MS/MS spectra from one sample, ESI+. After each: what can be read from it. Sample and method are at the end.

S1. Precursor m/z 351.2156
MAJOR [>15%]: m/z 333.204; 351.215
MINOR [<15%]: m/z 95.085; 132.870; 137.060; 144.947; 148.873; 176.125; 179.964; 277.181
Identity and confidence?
Losses from the precursor: H2O to 333.204. Low-mass fragments fit 95.085 C7H11+. Tentative formulas, best first: C18H32NaO5+ (score 0.32, explains 61%). tR 240 s.

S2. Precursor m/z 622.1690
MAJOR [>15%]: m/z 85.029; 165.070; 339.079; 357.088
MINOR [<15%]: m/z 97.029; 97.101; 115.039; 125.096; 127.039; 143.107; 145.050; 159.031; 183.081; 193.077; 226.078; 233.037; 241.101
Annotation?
Low-mass fragments fit 143.107 C8H15O2+, 115.039 C5H7O3+, 85.029 C4H5O2+. Tentative formulas, best first: C28H33NO13P+ (score 0.17, explains 97%). tR 244 s.

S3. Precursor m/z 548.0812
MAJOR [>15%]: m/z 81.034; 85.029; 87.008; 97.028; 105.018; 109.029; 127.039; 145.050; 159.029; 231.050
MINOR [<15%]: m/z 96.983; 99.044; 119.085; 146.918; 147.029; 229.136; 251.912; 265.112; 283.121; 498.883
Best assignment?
Low-mass fragments fit 159.029 C6H7O5+, 145.050 C6H9O4+, 127.039 C6H7O3+, 109.029 C6H5O2+, 105.018 C3H5O4+, 99.044 C5H7O2+, 97.028 C5H5O2+, 87.008 C3H3O3+, 85.029 C4H5O2+, 81.034 C5H5O+. tR 247 s.

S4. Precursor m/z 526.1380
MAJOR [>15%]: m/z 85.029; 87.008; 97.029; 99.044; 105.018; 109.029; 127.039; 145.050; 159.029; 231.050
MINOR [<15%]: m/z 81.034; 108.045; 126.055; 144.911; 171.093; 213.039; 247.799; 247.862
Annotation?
Low-mass fragments fit 159.029 C6H7O5+, 127.039 C6H7O3+, 109.029 C6H5O2+, 105.018 C3H5O4+, 99.044 C5H7O2+, 97.029 C5H5O2+, 87.008 C3H3O3+, 85.029 C4H5O2+, 81.034 C5H5O+. Tentative formulas, best first: C23H28NO11S+ (score 0.28, explains 91%). tR 248 s.

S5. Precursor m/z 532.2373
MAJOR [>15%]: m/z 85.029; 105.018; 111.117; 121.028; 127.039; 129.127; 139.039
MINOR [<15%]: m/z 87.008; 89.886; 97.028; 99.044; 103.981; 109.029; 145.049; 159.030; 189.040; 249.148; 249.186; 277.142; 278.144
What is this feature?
Low-mass fragments fit 139.039 C7H7O3+, 129.127 C8H17O+, 127.039 C6H7O3+, 111.117 C8H15+, 109.029 C6H5O2+, 105.018 C3H5O4+, 97.028 C5H5O2+, 87.008 C3H3O3+, 85.029 C4H5O2+. Tentative formulas, best first: C22H39NNaO12+ (score 0.18, explains 93%). tR 249 s.

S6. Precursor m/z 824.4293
MAJOR [>15%]: m/z 81.070 [C6H9+]; 83.086 [C6H11+]; 95.086 [C7H11+]; 97.101 [C7H13+]; 105.018 [C3H5O4+]; 109.101 [C8H13+]; 111.117 [C8H15+]; 123.117 [C9H15+]; 127.039 [C6H7O3+]; 137.133 [C10H17+]; 149.133 [C11H17+]; 275.273 [C20H35+]
MINOR [<15%]: m/z 85.029 [C4H5O2+]; 97.029 [C5H5O2+]; 107.086 [C8H11+]; 121.101 [C9H13+]; 125.133 [C9H17+]; 135.117 [C10H15+]; 145.050 [C6H9O4+]; 151.148 [C11H19+]; 163.148 [C12H19+]; 165.164 [C12H21+]
What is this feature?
Best ion formula, uncertain: C38H66NO18+. Estimated probability 0.63. tR 257 s.

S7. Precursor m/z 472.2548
MAJOR [>15%]: m/z 85.029 [C4H5O2+]; 87.008 [C3H3O3+]; 97.028 [C5H5O2+]; 105.018 [C3H5O4+]; 109.028 [C6H5O2+]; 127.039 [C6H7O3+]; 145.049 [C6H9O4+]; 159.029 [C6H7O5+]; 189.039 [C7H9O6+]; 231.050 [C9H11O7+]; 259.133 [C16H19O3+]
MINOR [<15%]: m/z 81.034 [C5H5O+]; 99.044 [C5H7O2+]; 108.045; 119.049; 126.055; 147.029 [C5H7O5+]; 203.070 [C12H11O3+]; 217.123 [C14H17O2+]; 231.175 [C16H23O+]; 241.124; 273.185 [C18H25O2+]
Identity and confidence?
Likely formula C23H34O9 ([M+NH4]+, ion C23H38NO9+). Estimated probability 0.84. tR 265 s.

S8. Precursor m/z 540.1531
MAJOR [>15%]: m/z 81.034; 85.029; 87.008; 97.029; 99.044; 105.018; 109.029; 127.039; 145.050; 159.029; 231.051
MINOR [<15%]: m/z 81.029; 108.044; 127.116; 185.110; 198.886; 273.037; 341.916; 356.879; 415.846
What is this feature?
Low-mass fragments fit 159.029 C6H7O5+, 145.050 C6H9O4+, 127.039 C6H7O3+, 109.029 C6H5O2+, 105.018 C3H5O4+, 99.044 C5H7O2+, 97.029 C5H5O2+, 87.008 C3H3O3+, 85.029 C4H5O2+, 81.034 C5H5O+. tR 266 s.

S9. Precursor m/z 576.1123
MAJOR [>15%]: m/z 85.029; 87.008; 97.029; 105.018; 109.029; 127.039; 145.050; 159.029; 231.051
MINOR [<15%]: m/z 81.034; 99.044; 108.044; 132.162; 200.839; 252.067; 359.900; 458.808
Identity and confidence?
Low-mass fragments fit 145.050 C6H9O4+, 127.039 C6H7O3+, 109.029 C6H5O2+, 105.018 C3H5O4+, 99.044 C5H7O2+, 97.029 C5H5O2+, 87.008 C3H3O3+, 85.029 C4H5O2+, 81.034 C5H5O+. Tentative formulas, best first: C27H23NNaO12+ (score 0.31, explains 91%); C22H27NO15P+ (score 0.28, explains 91%). tR 274 s.

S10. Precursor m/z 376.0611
MAJOR [>15%]: m/z 98.984; 176.989
MINOR [<15%]: m/z 100.989; 174.992; 252.998; 254.995 [C5H14Cl2O5P+]; 331.003 [C8H19Cl3O5P+]
Identity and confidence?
Best ion formula, uncertain: C10H26Cl3NO5P+. This ion alone may not settle the call. Estimated probability 0.73. tR 276 s.

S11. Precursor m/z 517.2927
MAJOR [>15%]: m/z 113.000 [CH6O4P+]; 119.086 [C9H11+]; 175.149 [C13H19+]; 179.143 [C12H19O+]; 187.037 [C4H12O6P+]; 289.215 [C19H29O2+]; 331.263 [C22H35O2+]; 349.275 [C22H37O3+]; 405.301 [C25H41O4+]
MINOR [<15%]: m/z 81.070 [C6H9+]; 101.071; 107.086 [C8H11+]; 123.081 [C8H11O+]; 133.101 [C10H13+]; 137.096 [C9H13O+]; 147.117 [C11H15+]; 177.128 [C12H17O+]; 293.210 [C18H29O3+]; 303.268 [C21H35O+]; 387.292; 497.176; 517.294 [C26H46O8P+ precursor]
Best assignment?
Best ion formula, uncertain: C26H46O8P+. Estimated probability 0.67. tR 288 s.

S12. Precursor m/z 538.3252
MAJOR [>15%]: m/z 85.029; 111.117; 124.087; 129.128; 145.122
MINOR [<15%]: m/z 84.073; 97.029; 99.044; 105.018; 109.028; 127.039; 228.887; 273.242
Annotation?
Low-mass fragments fit 145.122 C8H17O2+, 129.128 C8H17O+, 127.039 C6H7O3+, 124.087 C6H10N3+, 111.117 C8H15+, 109.028 C6H5O2+, 105.018 C3H5O4+, 85.029 C4H5O2+. Tentative formulas, best first: C26H44N5O7+ (score 0.11, explains 93%). tR 288 s.

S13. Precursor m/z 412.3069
MAJOR [>15%]: m/z 149.096 [C10H13O+]; 275.201; 349.237 [C21H33O4+]
MINOR [<15%]: m/z 79.054 [C6H7+]; 91.912; 93.070 [C7H9+]; 105.070 [C8H9+]; 107.086 [C8H11+]; 109.101 [C8H13+]; 119.086 [C9H11+]; 121.101 [C9H13+]; 125.097 [C8H13O+]; 131.085 [C10H11+]; 133.101 [C10H13+]; 137.850; 159.117 [C12H15+]; 189.112 [C9H17O4+]
What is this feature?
Likely formula C23H38O5 ([M+NH4]+, ion C23H42NO5+). Estimated probability 0.80. tR 296 s.

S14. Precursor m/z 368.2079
MAJOR [>15%]: m/z 79.055 [C6H7+]; 91.054 [C7H7+]; 107.086 [C8H11+]; 117.070 [C9H9+]; 129.070 [C10H9+]; 143.086 [C11H11+]; 149.096 [C10H13O+]; 171.117 [C13H15+]; 276.204; 291.160 [C17H23O4+]
MINOR [<15%]: m/z 83.049 [C5H7O+]; 92.058; 93.070 [C7H9+]; 94.074; 95.086 [C7H11+]; 105.070 [C8H9+]; 108.089; 109.101 [C8H13+]; 150.100; 160.120; 231.138 [C15H19O2+]; 350.242
What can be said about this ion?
Likely formula C19H26O6 ([M+NH4]+, ion C19H30NO6+). Estimated probability 0.90. tR 296 s.

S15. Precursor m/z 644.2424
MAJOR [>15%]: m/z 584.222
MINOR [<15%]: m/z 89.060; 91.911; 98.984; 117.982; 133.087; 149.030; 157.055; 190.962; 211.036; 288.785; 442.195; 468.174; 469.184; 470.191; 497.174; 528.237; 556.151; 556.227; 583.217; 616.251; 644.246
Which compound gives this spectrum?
Best ion formula, uncertain: C34H35N4O9+. The selected precursor is its M+1 isotope peak. tR 322 s.

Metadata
Source: Cucumis melo
MS platform: Q Exactive
This injection: treatment: Pseudomonas 1606 and 3610 together; material: leaf 3
Study: bacterized plants
